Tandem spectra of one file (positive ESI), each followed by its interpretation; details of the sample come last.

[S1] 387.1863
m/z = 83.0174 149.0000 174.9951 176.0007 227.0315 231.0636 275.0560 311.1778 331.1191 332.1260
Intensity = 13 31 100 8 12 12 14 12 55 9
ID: Not annotated. Retention 0.9 min.

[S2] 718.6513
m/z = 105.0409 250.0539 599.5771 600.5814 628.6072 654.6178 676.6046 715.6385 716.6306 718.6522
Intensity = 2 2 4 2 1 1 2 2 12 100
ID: Mass differences fit C3H6 to 676.6046. Tentative composition C49H84NO2+. Retention 6.4 min.

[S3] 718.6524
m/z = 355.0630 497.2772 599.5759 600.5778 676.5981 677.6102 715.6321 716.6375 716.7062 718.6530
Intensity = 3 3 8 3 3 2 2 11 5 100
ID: Tentative composition C49H84NO2+. A better scan would help confirm this. Retention 7.1 min.

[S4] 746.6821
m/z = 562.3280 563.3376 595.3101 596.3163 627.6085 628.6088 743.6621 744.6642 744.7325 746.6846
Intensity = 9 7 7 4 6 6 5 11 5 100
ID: Tentative composition C51H88NO2+. Retention 7.5 min.

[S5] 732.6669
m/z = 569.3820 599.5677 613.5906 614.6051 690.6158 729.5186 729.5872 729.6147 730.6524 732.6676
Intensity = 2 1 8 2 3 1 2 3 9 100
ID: Candidate ion formulas, none certain: C50H86NO2+ (35% of fragment height). Retention 7.5 min.

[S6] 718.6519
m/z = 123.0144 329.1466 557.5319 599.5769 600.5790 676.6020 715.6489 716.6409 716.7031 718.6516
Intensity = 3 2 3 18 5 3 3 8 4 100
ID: Mass differences fit C3H6 to 676.6020. Tentative composition C49H84NO2+. A better scan would help confirm this. Retention 8.4 min.

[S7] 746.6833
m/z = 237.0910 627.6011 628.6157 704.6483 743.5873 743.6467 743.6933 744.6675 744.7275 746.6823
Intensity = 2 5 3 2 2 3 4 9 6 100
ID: Tentative composition C51H88NO2+. Retention 8.5 min.

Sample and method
MS platform: impact HD
Run details: run type: pooled QC
Data set: Moorena bouillonii extracts
Accession: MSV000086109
